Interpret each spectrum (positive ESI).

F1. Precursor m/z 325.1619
1) 79.055,0.04 "C6H7+"
2) 81.070,0.04 "C6H9+"
3) 83.086,0.03 "C6H11+"
4) 97.065,0.04 "C6H9O+"
5) 107.086,0.04 "C8H11+"
6) 123.080,0.03 "C8H11O+"
7) 126.091,0.04
8) 128.053,0.07
9) 147.080,0.03 "C10H11O+ (C5H15NaO5 lost)"
10) 149.096,0.04 "C10H13O+ (C5H13NaO5 lost)"
11) 166.123,0.03
12) 167.091,0.03 "C6H15O5+ (C9H11NaO lost)"
13) 172.043,0.06
14) 173.134,0.03
15) 190.033,0.03
16) 223.131,0.10 "C11H20NaO3+ (C4H6O3 lost)"
17) 265.141,0.04 "C13H22NaO4+ (C2H4O2 lost)"
18) 325.161,1.00 "C15H26NaO6+ precursor"
Interpretation: Ion formula probably C15H26NaO6+. (p = 0.65). It comes off at 3.9 min.

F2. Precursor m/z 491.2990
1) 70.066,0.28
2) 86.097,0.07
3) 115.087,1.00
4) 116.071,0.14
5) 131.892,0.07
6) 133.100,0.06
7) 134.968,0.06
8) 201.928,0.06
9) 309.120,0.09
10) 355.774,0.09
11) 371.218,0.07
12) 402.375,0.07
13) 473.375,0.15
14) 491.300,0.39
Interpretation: Low-mass fragments fit 116.071 C5H10NO2+, 115.087 C5H11N2O+, 86.097 C5H12N+, 70.066 C4H8N+. Commonly read as 70.066 (proline immonium), though other structures fit. Formula: undetermined. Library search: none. It comes off at 4.1 min.

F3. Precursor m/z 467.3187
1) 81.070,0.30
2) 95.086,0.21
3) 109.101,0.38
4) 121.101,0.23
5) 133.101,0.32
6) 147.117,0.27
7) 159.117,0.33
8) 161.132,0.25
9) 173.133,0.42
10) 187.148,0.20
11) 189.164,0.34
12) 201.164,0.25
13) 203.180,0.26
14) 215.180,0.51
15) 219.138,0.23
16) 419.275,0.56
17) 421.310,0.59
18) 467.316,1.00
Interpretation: Low-mass fragments fit 173.133 C13H17+, 161.132 C12H17+, 159.117 C12H15+, 147.117 C11H15+, 133.101 C10H13+, 121.101 C9H13+, 109.101 C8H13+, 95.086 C7H11+, 81.070 C6H9+. Formula: undetermined. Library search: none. It comes off at 4.2 min.

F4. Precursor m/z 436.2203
1) 55.055,0.06 "C4H7+"
2) 83.086,0.13 "C6H11+"
3) 126.092,0.10 "C7H12NO+"
4) 145.101,0.06 "C11H13+"
5) 199.863,0.06
6) 251.118,0.90 "C16H15N2O+ (C9H15NO3 lost)"
7) 293.128,0.10 "C18H17N2O2+ (C7H13NO2 lost)"
8) 311.139,1.00 "C18H19N2O3+ (C7H11NO lost)"
9) 321.400,0.06
10) 376.202,0.17 "C23H26N3O2+ (C2H4O2 lost)"
Interpretation: Ion formula probably C25H30N3O4+. (p = 0.87). It comes off at 4.2 min.

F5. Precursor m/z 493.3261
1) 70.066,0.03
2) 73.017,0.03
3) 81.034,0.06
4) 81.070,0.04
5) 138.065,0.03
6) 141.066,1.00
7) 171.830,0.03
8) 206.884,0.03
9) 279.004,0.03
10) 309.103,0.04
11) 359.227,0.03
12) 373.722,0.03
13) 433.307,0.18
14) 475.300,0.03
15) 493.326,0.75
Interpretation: Mass differences fit C2H4O2 to 433.307. Low-mass fragments fit 141.066 C6H9N2O2+, 81.034 C5H5O+. Formula candidates: C27H45N2O6+ (56% of fragment height). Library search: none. It comes off at 4.3 min.

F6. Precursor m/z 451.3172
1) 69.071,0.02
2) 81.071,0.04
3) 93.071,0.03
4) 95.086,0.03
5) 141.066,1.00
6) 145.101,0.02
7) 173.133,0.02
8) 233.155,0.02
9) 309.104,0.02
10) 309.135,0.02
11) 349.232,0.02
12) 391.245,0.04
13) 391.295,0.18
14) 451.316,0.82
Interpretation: Low-mass fragments fit 141.066 C6H9N2O2+. Formula candidates: C25H43N2O5+ (67% of fragment height). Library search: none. It comes off at 4.4 min.

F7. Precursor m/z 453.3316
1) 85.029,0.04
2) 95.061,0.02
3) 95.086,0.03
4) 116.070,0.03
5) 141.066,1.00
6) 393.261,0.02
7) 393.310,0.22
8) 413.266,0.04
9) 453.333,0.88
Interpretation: Mass differences fit C2H4O2 to 393.310. Formula candidates: C25H45N2O5+ (88% of fragment height). If C25H45N2O5+: assigned ions: 393.310 C23H41N2O3+, 141.066 C6H9N2O2+. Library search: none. It comes off at 4.6 min.

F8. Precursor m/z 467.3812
1) 81.071,0.07 "C6H9+"
2) 84.081,0.72 "C5H10N+"
3) 86.097,0.06 "C5H12N+"
4) 95.086,0.05 "C7H11+"
5) 121.101,0.06 "C9H13+"
6) 126.091,0.12 "C7H12NO+"
7) 128.071,0.14 "C6H10NO2+"
8) 128.107,0.09 "C7H14NO+"
9) 130.086,0.63 "C6H12NO2+"
10) 145.101,0.07 "C11H13+"
11) 147.113,0.20 "C6H15N2O2+"
12) 171.113,0.05 "C8H15N2O2+"
13) 172.097,0.31 "C8H14NO3+"
14) 189.123,1.00 "C8H17N2O3+"
15) 303.268,0.04
16) 355.799,0.04
17) 388.264,0.04
18) 467.385,0.14 "C27H51N2O4+ precursor"
Interpretation: Ion C27H51N2O4+, likely [M+H]+ of C27H50N2O4; structure open. (p = 0.90). It comes off at 4.6 min.

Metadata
Species: Homo sapiens
Acquired on: Q Exactive
Sample metadata: material: feces; clinical group: rheumatoid arthritis; treatment: anti-inflammatory diet; time: visit T1; method: C18 reverse phase, ESI positive, Q Exactive; extract: methanol-water (1:1)
Title: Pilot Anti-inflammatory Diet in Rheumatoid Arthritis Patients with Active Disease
Keywords: rheumatoid arthritis, diet
Accession: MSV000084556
